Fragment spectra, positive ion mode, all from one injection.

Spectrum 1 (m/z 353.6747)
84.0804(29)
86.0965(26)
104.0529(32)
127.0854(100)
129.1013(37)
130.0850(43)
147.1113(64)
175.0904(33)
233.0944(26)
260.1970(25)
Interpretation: By mass alone: 86.0965 C5H12N+, 84.0804 C5H10N+. Commonly read as 86.0965 (leucine or isoleucine immonium), 84.0804 (lysine or pipecolate immonium), though other structures fit. RT = 1.4 min

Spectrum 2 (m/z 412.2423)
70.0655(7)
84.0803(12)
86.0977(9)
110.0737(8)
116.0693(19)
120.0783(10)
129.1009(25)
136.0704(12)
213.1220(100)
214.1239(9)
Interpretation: By mass alone: 116.0693 C5H10NO2+, 86.0977 C5H12N+, 84.0803 C5H10N+, 70.0655 C4H8N+. RT = 2.1 min

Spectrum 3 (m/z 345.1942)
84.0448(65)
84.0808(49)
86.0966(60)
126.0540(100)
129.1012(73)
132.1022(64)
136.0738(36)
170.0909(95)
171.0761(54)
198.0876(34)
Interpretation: By mass alone: 86.0966 C5H12N+, 84.0808 C5H10N+, 84.0448 C4H6NO+. Commonly read as 86.0966 (leucine or isoleucine immonium), 84.0808 (lysine or pipecolate immonium), 84.0448 (glutamate or glutamine fragment), though other structures fit. RT = 0.8 min

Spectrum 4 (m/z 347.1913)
86.0962(20) "C5H12N+"
91.0541(19) "C7H7+"
110.0711(29) "C5H8N3+"
119.0475(19)
126.0543(26) "C6H8NO2+"
129.1013(16) "C6H13N2O+"
132.1020(20) "C6H14NO2+"
136.0749(100) "C8H10NO+"
157.0978(25) "C7H13N2O2+"
183.1114(15) "C9H15N2O2+"
Interpretation: C14H27N4O6+; most likely C14H26N4O6 as [M+H]+. No structure assigned. This scan alone may not settle the call. Confidence 0.90. RT = 0.8 min

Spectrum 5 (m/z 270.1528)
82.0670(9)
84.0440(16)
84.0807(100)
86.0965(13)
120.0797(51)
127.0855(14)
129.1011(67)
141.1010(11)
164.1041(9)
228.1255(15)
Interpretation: By mass alone: 86.0965 C5H12N+, 84.0807 C5H10N+. Commonly read as 84.0807 (lysine or pipecolate immonium), though other structures fit. RT = 1.1 min

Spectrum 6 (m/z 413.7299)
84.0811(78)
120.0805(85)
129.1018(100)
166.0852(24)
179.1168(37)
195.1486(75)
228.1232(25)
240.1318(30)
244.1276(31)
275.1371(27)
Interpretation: By mass alone: 84.0811 C5H10N+. Commonly read as 84.0811 (lysine or pipecolate immonium), though other structures fit. RT = 1.0 min

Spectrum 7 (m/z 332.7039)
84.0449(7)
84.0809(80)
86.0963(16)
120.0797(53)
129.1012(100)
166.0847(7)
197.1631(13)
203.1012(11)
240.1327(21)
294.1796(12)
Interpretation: By mass alone: 86.0963 C5H12N+, 84.0809 C5H10N+, 84.0449 C4H6NO+. Commonly read as 86.0963 (leucine or isoleucine immonium), 84.0809 (lysine or pipecolate immonium), though other structures fit. RT = 1.0 min

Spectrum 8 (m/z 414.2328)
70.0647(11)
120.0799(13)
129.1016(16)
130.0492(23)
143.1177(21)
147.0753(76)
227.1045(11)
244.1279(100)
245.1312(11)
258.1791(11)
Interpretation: By mass alone: 147.0753 C5H11N2O3+, 70.0647 C4H8N+. RT = 1.3 min

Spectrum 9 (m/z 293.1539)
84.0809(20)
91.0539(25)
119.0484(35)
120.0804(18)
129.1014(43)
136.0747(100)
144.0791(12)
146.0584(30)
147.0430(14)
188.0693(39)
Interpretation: By mass alone: 84.0809 C5H10N+. Commonly read as 84.0809 (lysine or pipecolate immonium), though other structures fit. RT = 1.5 min

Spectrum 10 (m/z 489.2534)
86.0959(27) "C5H12N+"
102.0536(11)
148.0590(20)
183.1119(25) "C9H15N2O2+"
201.1217(100)
202.1236(12)
213.1219(12) "C10H17N2O3+"
229.1170(34) "C10H17N2O4+"
230.1389(24) "C11H20NO4+"
261.1427(33) "C11H21N2O5+"
Interpretation: C21H37N4O9+; most likely C21H36N4O9 as [M+H]+. No structure assigned. Confidence 0.94. RT = 1.6 min.
Chance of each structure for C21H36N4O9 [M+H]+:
11% CC(C)CC(NC(=O)C(NC(=O)C(N)CCC(=O)O)C(C)C)C(=O)NC(CCC(=O)O)C(=O)O (in silico)
89% other

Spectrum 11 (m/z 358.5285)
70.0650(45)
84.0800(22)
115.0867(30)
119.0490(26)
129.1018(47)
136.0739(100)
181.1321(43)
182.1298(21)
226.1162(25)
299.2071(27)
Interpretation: By mass alone: 115.0867 C5H11N2O+, 84.0800 C5H10N+, 70.0650 C4H8N+. Commonly read as 84.0800 (lysine or pipecolate immonium), 70.0650 (proline immonium), though other structures fit. RT = 1.7 min

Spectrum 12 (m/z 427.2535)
70.0666(19) "C4H8N+"
86.0962(23) "C5H12N+"
136.0750(89) "C8H10NO+"
183.1482(70) "C10H19N2O+"
211.1432(31) "C11H19N2O2+"
217.1173(100) "C9H17N2O4+"
314.1699(88) "C14H24N3O5+"
315.1706(17)
330.2009(17) "C15H28N3O5+ loss of C5H7NO"
400.2308(30)
Interpretation: C20H35N4O6+; most likely C20H34N4O6 as [M+H]+. No structure assigned. Confidence 0.89. RT = 1.4 min.
Chance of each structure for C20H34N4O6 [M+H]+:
12% CCC(C)C(N)C(=O)N1CCCC1C(=O)N1CCCC1C(=O)NC(C(=O)O)C(C)O (in silico)
6% CC(C)CC(N)C(=O)N1CCCC1C(=O)N1CCCC1C(=O)NC(C(=O)O)C(C)O (in silico)
82% other

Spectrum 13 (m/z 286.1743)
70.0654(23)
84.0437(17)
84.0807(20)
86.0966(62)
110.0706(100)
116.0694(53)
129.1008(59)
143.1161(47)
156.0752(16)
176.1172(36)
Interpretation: By mass alone: 116.0694 C5H10NO2+, 86.0966 C5H12N+, 84.0807 C5H10N+, 70.0654 C4H8N+. Commonly read as 86.0966 (leucine or isoleucine immonium), 84.0807 (lysine or pipecolate immonium), 70.0654 (proline immonium), though other structures fit. RT = 2.1 min

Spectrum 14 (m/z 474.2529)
132.1007(38)
169.0954(44)
186.1224(32) "C8H16N3O2+"
197.0903(42)
197.1267(44)
214.1174(93) "C9H16N3O3+"
216.0965(67) "C8H14N3O4+"
226.0798(31)
243.1323(100)
244.0912(75)
Interpretation: Tentative composition C20H36N5O8+. This scan alone may not settle the call. Confidence 0.60. RT = 2.1 min

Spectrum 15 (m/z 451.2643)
112.0857(20) "C5H10N3+"
136.0757(35) "C8H10NO+"
157.1082(14) "C6H13N4O+"
233.1257(11) "C8H17N4O4+"
275.1488(44)
321.1548(27) "C15H21N4O4+"
338.1811(52) "C15H24N5O4+"
339.1823(15)
434.2390(27) "C21H32N5O5+ loss of NH3"
451.2651(100) "C21H35N6O5+ (precursor)"
Interpretation: Tentatively Arg-Tyr-Ile, CCC(C)C(NC(=O)C(Cc1ccc(O)cc1)NC(=O)C(N)CCCN=C(N)N)C(=O)O or a related isomer (C21H34N6O5, [M+H]+). Confidence 0.52. RT = 1.4 min.
Chance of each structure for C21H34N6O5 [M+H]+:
5% Arg-Tyr-Ile, CCC(C)C(NC(=O)C(Cc1ccc(O)cc1)NC(=O)C(N)CCCN=C(N)N)C(=O)O
5% Arg-Tyr-Leu, CC(C)CC(NC(=O)C(Cc1ccc(O)cc1)NC(=O)C(N)CCCN=C(N)N)C(=O)O
90% other

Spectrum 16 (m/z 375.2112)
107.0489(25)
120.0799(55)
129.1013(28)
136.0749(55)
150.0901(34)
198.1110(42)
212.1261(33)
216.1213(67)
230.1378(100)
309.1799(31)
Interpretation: Not annotated. RT = 1.3 min

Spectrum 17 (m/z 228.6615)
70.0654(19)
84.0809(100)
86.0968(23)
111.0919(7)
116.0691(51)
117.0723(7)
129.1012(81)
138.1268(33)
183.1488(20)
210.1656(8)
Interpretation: No annotation. RT = 1.9 min

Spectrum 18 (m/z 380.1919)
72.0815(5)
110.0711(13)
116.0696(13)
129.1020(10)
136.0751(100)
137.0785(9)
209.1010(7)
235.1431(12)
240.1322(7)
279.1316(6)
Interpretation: By mass alone: 116.0696 C5H10NO2+, 72.0815 C4H10N+. RT = 1.5 min

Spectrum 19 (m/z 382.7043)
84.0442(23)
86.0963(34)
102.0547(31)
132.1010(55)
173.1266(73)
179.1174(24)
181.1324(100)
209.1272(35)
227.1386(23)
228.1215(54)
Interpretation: By mass alone: 102.0547 C4H8NO2+, 86.0963 C5H12N+. Commonly read as 86.0963 (leucine or isoleucine immonium), though other structures fit. RT = 1.1 min

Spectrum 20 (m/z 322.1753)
70.0658(19) "C4H8N+"
84.0809(26) "C5H10N+"
91.0539(14) "C7H7+"
119.0465(12) "C3H7N2O3+"
120.0799(37)
129.1017(40) "C6H13N2O+"
136.0750(100) "C8H10NO+"
175.1178(28)
181.1325(22) "C10H17N2O+"
299.2084(13)
Interpretation: Tentatively Val-Phe-Gly, CC(C)C(N)C(=O)NC(Cc1ccccc1)C(=O)NCC(=O)O or a related isomer (C16H23N3O4, [M+H]+). This scan alone may not settle the call. Confidence 0.60. RT = 1.5 min.
Chance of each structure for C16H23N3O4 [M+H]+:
60% Val-Phe-Gly, CC(C)C(N)C(=O)NC(Cc1ccccc1)C(=O)NCC(=O)O
40% other

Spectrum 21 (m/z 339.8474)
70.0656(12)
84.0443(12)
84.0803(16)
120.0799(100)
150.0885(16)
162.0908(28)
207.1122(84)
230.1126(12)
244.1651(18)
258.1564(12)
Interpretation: By mass alone: 84.0803 C5H10N+, 70.0656 C4H8N+. Commonly read as 84.0803 (lysine or pipecolate immonium), though other structures fit. RT = 0.6 min

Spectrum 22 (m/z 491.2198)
104.0538(19)
127.0856(100) "C6H11N2O+"
129.1013(69) "C6H13N2O+"
175.0889(71)
203.0840(18) "C16H11+"
213.0862(25) "C9H13N2O4+"
230.1374(36) "C11H20NO4+"
245.0771(25) "C9H13N2O6+"
276.0994(23)
422.2026(27)
Interpretation: [M+H]+ of C28H30N2O6; best candidate, uncertain: Pemafibrate, CCC(Oc1cccc(CN(CCCOc2ccc(OC)cc2)c2nc3ccccc3o2)c1)C(=O)O. Confidence 0.58. RT = 1.8 min.
Chance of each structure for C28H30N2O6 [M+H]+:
58% Pemafibrate, CCC(Oc1cccc(CN(CCCOc2ccc(OC)cc2)c2nc3ccccc3o2)c1)C(=O)O
21% CC1(C)CCc2c(cc(OCC(=O)N3CCC(C(N)=O)CC3)c3c(-c4ccccc4)cc(=O)oc23)O1
21% other

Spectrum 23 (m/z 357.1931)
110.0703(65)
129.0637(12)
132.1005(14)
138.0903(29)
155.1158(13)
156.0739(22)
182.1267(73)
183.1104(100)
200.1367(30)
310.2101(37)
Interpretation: No confident match or formula. RT = 2.1 min

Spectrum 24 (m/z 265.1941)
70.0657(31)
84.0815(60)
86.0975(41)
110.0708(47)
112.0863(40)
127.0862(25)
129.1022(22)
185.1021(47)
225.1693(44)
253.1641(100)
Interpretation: By mass alone: 86.0975 C5H12N+, 84.0815 C5H10N+, 70.0657 C4H8N+. Commonly read as 86.0975 (leucine or isoleucine immonium), 84.0815 (lysine or pipecolate immonium), 70.0657 (proline immonium), though other structures fit. RT = 0.7 min

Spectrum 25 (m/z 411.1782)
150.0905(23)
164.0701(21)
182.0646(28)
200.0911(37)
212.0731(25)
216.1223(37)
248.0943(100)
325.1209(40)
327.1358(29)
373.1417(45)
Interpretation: Candidate ion formulas, none certain: C19H27N2O8+ (92% of fragment height). If right, neutral C19H26N2O8, [M+H]+. Under C19H27N2O8+: fragment formulas: 327.1358 C18H19N2O4+, 325.1209 C18H17N2O4+, 216.1223 C10H18NO4+, 200.0911 C9H14NO4+, 182.0646 C5H12NO6+, 164.0701 C9H10NO2+, 150.0905 C9H12NO+. RT = 0.6 min

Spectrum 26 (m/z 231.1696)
69.0709(4) "C5H9+"
70.0668(12)
74.0599(7) "C3H8NO+"
84.0806(6) "C5H10N+"
85.0285(50) "C4H5O2+"
86.0967(100) "C5H12N+"
116.0686(16)
118.0846(5)
132.1012(4)
144.1033(6) "C7H14NO2+ loss of C4H9NO"
Interpretation: Tentatively ValylIsoleucine, CCC(C)C(NC(=O)C(N)C(C)C)C(=O)O or a related isomer (C11H22N2O3, [M+H]+). Confidence 0.61. RT = 0.7 min

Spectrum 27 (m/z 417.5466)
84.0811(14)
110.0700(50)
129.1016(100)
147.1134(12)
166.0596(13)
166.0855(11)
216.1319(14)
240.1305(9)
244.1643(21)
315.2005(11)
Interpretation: By mass alone: 84.0811 C5H10N+. RT = 1.7 min

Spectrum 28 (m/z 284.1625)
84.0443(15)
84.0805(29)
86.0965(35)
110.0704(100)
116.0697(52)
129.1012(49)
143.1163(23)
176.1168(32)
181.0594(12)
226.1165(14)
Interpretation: By mass alone: 116.0697 C5H10NO2+, 86.0965 C5H12N+, 84.0805 C5H10N+. Commonly read as 86.0965 (leucine or isoleucine immonium), 84.0805 (lysine or pipecolate immonium), though other structures fit. Candidate ion formulas, none certain: C13H22N3O4+ (70% of fragment height). RT = 2.2 min

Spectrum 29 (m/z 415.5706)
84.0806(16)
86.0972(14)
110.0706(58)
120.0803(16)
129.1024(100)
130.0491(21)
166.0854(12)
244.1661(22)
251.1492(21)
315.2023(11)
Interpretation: By mass alone: 86.0972 C5H12N+, 84.0806 C5H10N+. Commonly read as 84.0806 (lysine or pipecolate immonium), though other structures fit. RT = 1.7 min

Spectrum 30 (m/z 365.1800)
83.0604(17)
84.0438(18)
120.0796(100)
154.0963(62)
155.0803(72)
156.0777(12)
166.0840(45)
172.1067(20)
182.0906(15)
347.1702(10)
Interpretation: Neutral losses: H2O to 347.1702. By mass alone: 83.0604 C4H7N2+. RT = 1.3 min

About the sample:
Sample origin: Mus musculus
MS platform: impact
Preparation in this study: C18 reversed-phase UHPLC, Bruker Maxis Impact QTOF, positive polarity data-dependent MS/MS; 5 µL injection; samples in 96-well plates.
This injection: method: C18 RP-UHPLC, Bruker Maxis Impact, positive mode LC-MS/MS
